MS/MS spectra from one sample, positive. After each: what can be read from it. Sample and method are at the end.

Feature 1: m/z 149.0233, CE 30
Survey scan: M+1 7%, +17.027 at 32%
**MAJOR, >25%** 105.0342 [C7H5O+ (loss of CO2)]; 108.0450; 149.0231 [precursor]
Ion formula probably C8H5O3+. This scan alone may not settle the call. Estimated probability 0.75. RT 0.1 min.

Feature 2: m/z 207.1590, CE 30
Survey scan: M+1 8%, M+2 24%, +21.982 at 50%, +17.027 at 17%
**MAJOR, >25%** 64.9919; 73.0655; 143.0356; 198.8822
Ion formula probably C10H23O4+. Much of the strong signal is not assigned to this ion. RT 0.1 min.

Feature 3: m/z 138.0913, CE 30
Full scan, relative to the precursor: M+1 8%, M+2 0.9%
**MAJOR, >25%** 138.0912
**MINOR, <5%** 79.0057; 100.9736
Ion formula probably C8H12NO+. This scan alone may not settle the call. RT 0.1 min.

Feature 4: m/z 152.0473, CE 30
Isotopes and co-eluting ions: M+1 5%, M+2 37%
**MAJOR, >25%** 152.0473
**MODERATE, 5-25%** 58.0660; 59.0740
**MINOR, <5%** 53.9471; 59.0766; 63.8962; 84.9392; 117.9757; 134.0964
Candidate ion formulas, none certain: C4H11NO3P+, score 0.09. RT 0.1 min.

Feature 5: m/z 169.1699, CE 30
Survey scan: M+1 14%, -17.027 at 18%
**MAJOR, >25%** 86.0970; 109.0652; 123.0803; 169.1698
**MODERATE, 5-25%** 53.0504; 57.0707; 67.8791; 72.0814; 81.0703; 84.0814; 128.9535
Ion formula probably C10H21N2+. This spectrum alone may not be enough to confirm it. RT 0.1 min.

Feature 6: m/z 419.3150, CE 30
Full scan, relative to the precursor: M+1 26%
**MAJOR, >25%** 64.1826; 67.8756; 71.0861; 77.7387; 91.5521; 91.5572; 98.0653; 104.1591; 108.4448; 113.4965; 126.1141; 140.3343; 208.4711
The ion is C26H43O4+. Much of the strong signal is not assigned to this ion. RT 0.1 min.

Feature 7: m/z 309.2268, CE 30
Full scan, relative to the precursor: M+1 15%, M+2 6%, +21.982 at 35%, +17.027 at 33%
**MAJOR, >25%** 59.0500 [C3H7O+]; 95.9383; 133.9073
**MODERATE, 5-25%** 130.0478
[M+H]+ of C15H32O6; best candidate, uncertain: PPG (5), CC(O)COC(C)COC(C)COC(C)COC(C)CO. Estimated probability 0.67. RT 0.1 min.
Chance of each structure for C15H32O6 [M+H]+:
  PPG (5), CC(O)COC(C)COC(C)COC(C)COC(C)CO 0.67
  other 0.33

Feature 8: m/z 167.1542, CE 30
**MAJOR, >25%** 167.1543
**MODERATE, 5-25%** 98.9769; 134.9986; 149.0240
Ion formula probably C10H19N2+. The spectrum may be mixed. RT 0.1 min.

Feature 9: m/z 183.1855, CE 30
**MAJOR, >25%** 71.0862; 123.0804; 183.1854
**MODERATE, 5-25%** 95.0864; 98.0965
Ion formula probably C11H23N2+. The spectrum may be mixed. RT 0.1 min.

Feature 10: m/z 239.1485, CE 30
**MAJOR, >25%** 89.0601 [C4H9O2+]; 133.0857 [C6H13O3+]
**MODERATE, 5-25%** 177.8441; 189.8392; 191.9027; 211.2509
Likely pentaethylene glycol, OCCOCCOCCOCCOCCO (C10H22O6, [M+H]+). Estimated probability 0.72. The spectrum may be mixed. RT 0.1 min.
Chance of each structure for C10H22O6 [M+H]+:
  pentaethylene glycol, OCCOCCOCCOCCOCCO 0.72
  other 0.28

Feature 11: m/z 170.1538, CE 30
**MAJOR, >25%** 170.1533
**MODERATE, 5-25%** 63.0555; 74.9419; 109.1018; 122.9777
Ion formula probably C10H20NO+. The spectrum may be mixed. RT 0.1 min.

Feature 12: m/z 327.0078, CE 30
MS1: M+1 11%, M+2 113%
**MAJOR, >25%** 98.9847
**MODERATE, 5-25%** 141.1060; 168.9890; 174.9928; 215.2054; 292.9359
Ion formula probably C9H19Cl3O4P+. RT 0.1 min.

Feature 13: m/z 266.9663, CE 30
**MAJOR, >25%** 98.9844 [H4O4P+]; 140.9948 [C2H6O5P+]; 168.9891; 192.8292
[M+H]+ of C3H8O10P2; a weak lead is 2,3-Bisphosphoglyceric acid, O=C(O)C(COP(=O)(O)O)OP(=O)(O)O or something close to it. Estimated probability 0.70. The spectrum may be mixed. RT 0.1 min.
Chance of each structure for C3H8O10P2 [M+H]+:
  2,3-Bisphosphoglyceric acid, O=C(O)C(COP(=O)(O)O)OP(=O)(O)O 0.28
  1,3-Bisphosphoglyceric acid, O=C(OP(=O)(O)O)C(O)COP(=O)(O)O 0.21
  other 0.51

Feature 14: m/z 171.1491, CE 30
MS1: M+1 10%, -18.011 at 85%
**MAJOR, >25%** 72.0453 [C3H6NO+ (loss of C6H13N)]; 89.0716 [C3H9N2O+ (loss of C6H10)]; 171.1490 [precursor]
**MODERATE, 5-25%** 83.0861 [C6H11+ (loss of C3H8N2O)]
**MINOR, <5%** 50.0093; 56.9396; 62.9691; 165.9501
Ion C9H19N2O+, likely [M+H]+ of C9H18N2O; structure open. Estimated probability 0.89. RT 0.2 min.
Chance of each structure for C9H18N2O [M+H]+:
  3-Cyclohexyl-1,1-dimethylurea, CN(C)C(=O)NC1CCCCC1 0.28
  other 0.72

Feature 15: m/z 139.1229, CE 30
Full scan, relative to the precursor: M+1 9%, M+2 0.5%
**MAJOR, >25%** 139.1228 [precursor]
**MINOR, <5%** 83.0610 [C4H7N2+ (loss of C4H8)]; 109.0762 [C6H9N2+ (loss of C2H6)]; 110.0842; 136.1631
Ion C8H15N2+, likely [M+H]+ of C8H14N2; structure open. Estimated probability 0.81. RT 0.2 min.

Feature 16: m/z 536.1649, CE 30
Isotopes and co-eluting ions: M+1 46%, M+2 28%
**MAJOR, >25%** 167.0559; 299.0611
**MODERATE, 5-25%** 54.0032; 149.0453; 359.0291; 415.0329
Likely siloxane background ion. Estimated probability 0.95. RT 0.2 min.

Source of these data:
Sample origin: Homo sapiens
Mass spectrometer: Thermo Q Exactive Orbitrap
Method: reversed-phase C18, positive mode
Clinical group: maple syrup urine disease
Extract: methanol
Material: whole blood
This injection: chromatography: Reversed phase; Phenomenex Kinetex C18 (30 x 2.1mm,1.7um); sample source: Whole blood
Dataset: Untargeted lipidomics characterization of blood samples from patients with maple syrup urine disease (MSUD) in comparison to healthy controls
